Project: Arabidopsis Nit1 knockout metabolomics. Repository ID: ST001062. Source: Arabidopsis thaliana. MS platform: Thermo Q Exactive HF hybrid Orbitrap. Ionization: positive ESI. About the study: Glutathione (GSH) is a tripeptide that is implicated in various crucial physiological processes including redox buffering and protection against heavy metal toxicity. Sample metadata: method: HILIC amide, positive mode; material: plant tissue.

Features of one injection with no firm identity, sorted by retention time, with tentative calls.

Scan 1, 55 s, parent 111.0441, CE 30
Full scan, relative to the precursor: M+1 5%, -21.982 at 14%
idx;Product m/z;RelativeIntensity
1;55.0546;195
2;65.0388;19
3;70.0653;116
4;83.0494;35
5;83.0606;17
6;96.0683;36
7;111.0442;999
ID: Neutral losses: CO to 83.0494. Low-mass fragments fit 83.0494 C5H7O+, 65.0388 C5H5+, 55.0546 C4H7+.

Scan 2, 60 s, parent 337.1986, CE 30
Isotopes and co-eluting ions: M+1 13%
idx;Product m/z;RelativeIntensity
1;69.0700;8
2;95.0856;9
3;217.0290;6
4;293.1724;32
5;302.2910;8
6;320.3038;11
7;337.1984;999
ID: Best ion formula, uncertain: C15H25N6O3+.
Fragment ions: 69.0700 = C5H9+; 95.0856 = C7H11+; 293.1724 = C13H21N6O2+ (loss of C2H4O); 337.1984 = precursor
Possible structures for C15H24N6O3 [M+H]+ (probability): C1CN(c2nc(N3CCOCC3)nc(N3CCOCC3)n2)CCO1 0.46; something else 0.54

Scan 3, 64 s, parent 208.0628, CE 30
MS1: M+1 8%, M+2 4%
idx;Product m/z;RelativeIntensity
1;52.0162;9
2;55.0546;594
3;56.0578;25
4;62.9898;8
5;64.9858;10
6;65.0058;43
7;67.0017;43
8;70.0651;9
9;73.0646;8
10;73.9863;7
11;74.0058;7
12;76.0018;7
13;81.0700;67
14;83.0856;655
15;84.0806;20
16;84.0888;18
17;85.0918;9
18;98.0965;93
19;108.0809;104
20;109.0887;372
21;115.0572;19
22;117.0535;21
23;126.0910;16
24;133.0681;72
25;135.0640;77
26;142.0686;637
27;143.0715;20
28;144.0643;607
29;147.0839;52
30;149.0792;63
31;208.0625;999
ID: Low-mass fragments fit 98.0965 C6H12N+, 83.0856 C6H11+, 81.0700 C6H9+, 55.0546 C4H7+.

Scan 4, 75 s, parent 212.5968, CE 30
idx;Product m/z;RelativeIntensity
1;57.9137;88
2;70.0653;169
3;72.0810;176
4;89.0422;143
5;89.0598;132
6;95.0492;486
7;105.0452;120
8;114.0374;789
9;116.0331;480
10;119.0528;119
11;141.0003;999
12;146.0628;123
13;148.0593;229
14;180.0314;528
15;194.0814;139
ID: Unknown. The spectrum may be mixed.

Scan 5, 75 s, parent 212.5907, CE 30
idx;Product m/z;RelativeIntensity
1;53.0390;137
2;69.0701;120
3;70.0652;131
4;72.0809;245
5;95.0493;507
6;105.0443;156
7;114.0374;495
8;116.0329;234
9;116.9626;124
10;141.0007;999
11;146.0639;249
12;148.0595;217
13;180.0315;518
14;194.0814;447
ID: Unknown.

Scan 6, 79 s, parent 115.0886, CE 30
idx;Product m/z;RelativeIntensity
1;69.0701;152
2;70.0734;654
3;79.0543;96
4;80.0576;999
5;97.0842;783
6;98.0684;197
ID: Low-mass fragments fit 69.0701 C5H9+. The spectrum may be mixed.

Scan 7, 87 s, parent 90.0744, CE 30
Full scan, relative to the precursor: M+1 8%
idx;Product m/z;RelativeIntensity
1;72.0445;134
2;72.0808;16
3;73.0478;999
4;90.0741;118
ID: Reads as siloxane background ion.

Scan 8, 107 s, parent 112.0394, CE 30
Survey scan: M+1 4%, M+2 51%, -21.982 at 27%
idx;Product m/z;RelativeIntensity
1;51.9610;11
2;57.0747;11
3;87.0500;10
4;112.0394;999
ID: Best ion formula, uncertain: C5H6NO2+.

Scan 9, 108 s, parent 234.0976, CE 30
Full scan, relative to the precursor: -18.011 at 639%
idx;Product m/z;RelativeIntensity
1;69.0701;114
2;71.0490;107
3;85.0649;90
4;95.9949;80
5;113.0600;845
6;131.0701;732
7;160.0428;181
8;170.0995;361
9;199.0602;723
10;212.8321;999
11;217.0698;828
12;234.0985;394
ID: Likely formula C9H12O6 ([M+NH4]+, ion C9H16NO6+).
Fragment ions: 69.0701 = C5H9+; 71.0490 = C4H7O+; 85.0649 = C5H9O+; 113.0600 = C6H9O2+; 131.0701 = C6H11O3+; 199.0602 = C9H11O5+ (loss of H2O + NH3); 234.0985 = precursor

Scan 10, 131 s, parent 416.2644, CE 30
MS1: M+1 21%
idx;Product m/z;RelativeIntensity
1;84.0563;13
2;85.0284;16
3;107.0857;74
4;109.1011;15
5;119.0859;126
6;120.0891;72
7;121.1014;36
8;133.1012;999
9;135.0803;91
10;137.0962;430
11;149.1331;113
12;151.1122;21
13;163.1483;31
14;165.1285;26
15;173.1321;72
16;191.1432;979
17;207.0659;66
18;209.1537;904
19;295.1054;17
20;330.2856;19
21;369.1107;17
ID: Likely formula C21H34O7 ([M+NH4]+, ion C21H38NO7+).
Fragment ions: 107.0857 = C8H11+; 119.0859 = C9H11+; 133.1012 = C10H13+; 135.0803 = C9H11O+; 137.0962 = C9H13O+; 149.1331 = C11H17+; 173.1321 = C13H17+; 191.1432 = C13H19O+; 207.0659 = C11H11O4+; 209.1537 = C13H21O2+

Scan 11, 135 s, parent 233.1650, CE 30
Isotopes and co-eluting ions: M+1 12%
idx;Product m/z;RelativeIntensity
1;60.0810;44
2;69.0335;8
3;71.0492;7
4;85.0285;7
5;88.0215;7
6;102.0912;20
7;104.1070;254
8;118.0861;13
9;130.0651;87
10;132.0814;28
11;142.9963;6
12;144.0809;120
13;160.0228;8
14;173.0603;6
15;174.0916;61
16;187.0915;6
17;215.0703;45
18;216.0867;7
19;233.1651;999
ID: Best ion formula, uncertain: C14H21N2O+.
Fragment ions: 60.0810 = C3H10N+; 102.0912 = C5H12NO+; 104.1070 = C5H14NO+; 130.0651 = C9H8N+; 132.0814 = C9H10N+; 144.0809 = C10H10N+ (loss of C4H11NO); 174.0916 = C11H12NO+ (loss of C3H9N); 233.1651 = precursor

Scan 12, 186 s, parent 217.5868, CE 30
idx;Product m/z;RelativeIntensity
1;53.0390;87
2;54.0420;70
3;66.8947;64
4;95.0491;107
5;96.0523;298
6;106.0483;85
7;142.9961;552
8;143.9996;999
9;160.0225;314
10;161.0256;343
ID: Unknown.

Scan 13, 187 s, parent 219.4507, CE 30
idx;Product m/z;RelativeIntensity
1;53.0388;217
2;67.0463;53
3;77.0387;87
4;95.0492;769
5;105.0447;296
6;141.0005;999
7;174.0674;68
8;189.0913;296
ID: Unknown.

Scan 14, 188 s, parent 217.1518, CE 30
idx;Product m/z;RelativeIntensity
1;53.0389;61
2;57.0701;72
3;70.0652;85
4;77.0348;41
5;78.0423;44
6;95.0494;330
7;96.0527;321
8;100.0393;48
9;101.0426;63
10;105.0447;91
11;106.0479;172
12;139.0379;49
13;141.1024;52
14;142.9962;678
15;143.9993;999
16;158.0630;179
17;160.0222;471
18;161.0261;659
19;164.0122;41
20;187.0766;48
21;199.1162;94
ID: Low-mass fragments fit 141.1024 C7H13N2O+.

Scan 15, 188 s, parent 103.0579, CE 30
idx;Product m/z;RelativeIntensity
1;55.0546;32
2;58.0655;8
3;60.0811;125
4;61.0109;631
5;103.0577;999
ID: Best ion formula, uncertain: C5H11S+. The spectrum may be mixed.
Fragment ions: 55.0546 = C4H7+ (loss of CH4S); 61.0109 = C2H5S+ (loss of C3H6); 103.0577 = precursor

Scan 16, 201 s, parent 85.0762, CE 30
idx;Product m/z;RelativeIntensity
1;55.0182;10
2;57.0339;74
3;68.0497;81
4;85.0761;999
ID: Likely formula C4H8N2 ([M+H]+, ion C4H9N2+). The spectrum may be mixed.
